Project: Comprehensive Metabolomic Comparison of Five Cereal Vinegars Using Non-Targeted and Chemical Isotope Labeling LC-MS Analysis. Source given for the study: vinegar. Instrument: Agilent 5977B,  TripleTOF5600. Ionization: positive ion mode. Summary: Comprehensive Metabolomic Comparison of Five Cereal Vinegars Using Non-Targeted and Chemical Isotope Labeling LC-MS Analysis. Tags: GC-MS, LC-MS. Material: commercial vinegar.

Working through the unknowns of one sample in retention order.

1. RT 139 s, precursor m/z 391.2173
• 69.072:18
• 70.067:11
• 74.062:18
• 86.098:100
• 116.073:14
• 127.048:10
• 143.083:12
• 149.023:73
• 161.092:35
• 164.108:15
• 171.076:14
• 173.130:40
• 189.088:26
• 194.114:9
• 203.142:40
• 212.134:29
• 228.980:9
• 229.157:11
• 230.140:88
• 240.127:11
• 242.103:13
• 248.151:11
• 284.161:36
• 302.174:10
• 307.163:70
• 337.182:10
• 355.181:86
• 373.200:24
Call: Ion C16H31N4O7+, likely [M+H]+ of C16H30N4O7; structure open. Likely class: Polypeptides.

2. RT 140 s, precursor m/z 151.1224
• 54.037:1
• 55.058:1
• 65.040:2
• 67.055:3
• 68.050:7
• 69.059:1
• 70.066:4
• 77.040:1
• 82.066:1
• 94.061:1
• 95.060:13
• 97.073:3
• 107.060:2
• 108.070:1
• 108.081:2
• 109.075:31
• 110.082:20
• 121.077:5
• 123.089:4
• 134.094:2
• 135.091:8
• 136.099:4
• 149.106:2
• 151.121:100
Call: Losses from the precursor: C4H8 to 95.060. Fragments with one fitting formula: 108.081 C7H10N+, 107.060 C6H7N2+, 70.066 C4H8N+, 68.050 C4H6N+, 67.055 C5H7+.

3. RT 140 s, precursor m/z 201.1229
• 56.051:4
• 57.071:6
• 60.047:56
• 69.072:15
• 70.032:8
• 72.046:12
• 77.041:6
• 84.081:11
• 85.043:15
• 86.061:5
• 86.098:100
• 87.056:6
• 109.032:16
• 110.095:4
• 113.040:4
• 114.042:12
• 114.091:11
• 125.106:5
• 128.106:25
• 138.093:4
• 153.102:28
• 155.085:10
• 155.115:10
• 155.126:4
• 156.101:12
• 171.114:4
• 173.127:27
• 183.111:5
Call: The ion is C9H17N2O3+. Another ion of the same compound would help confirm this. Some main peaks are unassigned, so the spectrum may be mixed.

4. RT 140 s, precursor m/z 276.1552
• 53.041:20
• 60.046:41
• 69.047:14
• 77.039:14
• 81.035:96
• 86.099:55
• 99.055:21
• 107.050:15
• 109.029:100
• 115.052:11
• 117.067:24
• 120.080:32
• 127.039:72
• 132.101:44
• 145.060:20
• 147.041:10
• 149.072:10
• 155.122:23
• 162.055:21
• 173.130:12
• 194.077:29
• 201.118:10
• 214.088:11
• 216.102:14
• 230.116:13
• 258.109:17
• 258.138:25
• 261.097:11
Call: Fragments with one fitting formula: 145.060 C5H9N2O3+, 99.055 C4H7N2O+, 77.039 C6H5+.

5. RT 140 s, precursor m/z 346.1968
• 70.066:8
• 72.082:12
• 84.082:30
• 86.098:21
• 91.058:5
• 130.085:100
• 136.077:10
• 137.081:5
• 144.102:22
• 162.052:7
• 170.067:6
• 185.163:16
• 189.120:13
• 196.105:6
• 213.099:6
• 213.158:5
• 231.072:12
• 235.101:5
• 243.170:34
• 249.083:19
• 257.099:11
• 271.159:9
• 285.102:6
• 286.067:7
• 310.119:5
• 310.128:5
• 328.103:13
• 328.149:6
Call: Fragments: 243.170 C12H23N2O3+, 144.102 C7H14NO2+, 136.077 C8H10NO+, 130.085 C6H12NO2+, 84.082 C5H10N+, 72.082 C4H10N+. Ion C15H28N3O6+, likely [M+H]+ of C15H27N3O6; structure open.

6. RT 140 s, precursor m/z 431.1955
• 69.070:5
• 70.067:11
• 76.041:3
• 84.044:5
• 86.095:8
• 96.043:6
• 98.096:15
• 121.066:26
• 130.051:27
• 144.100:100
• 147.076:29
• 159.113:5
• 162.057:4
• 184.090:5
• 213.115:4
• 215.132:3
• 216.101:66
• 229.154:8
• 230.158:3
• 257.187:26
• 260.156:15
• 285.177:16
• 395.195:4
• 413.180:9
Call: The ion at 216.101 would be the monomer if this is a proton-bound dimer. Fragments with one fitting formula: 147.076 C5H11N2O3+, 121.066 C8H9O+, 98.096 C6H12N+.

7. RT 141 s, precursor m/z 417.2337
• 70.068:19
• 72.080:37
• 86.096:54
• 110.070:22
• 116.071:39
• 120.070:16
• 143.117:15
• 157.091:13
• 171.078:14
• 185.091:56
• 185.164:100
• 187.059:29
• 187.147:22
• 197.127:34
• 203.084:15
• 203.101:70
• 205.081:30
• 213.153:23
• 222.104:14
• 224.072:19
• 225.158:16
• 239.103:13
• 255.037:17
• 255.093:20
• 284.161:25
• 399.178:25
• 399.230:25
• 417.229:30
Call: Fragments with one fitting formula: 116.071 C5H10NO2+, 86.096 C5H12N+, 72.080 C4H10N+. Often a marker: 86.096 (leucine or isoleucine immonium); isomers are possible.

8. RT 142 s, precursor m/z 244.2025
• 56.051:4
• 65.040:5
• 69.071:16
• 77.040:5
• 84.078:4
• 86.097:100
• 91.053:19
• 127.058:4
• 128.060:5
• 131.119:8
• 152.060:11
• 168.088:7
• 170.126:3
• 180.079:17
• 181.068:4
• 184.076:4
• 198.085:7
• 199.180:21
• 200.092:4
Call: Fragment formulas: 199.180 C11H23N2O+, 86.097 C5H12N+, 69.071 C5H9+. Ion formula probably C12H26N3O2+. Likely class: Carboxylic acids and derivatives.
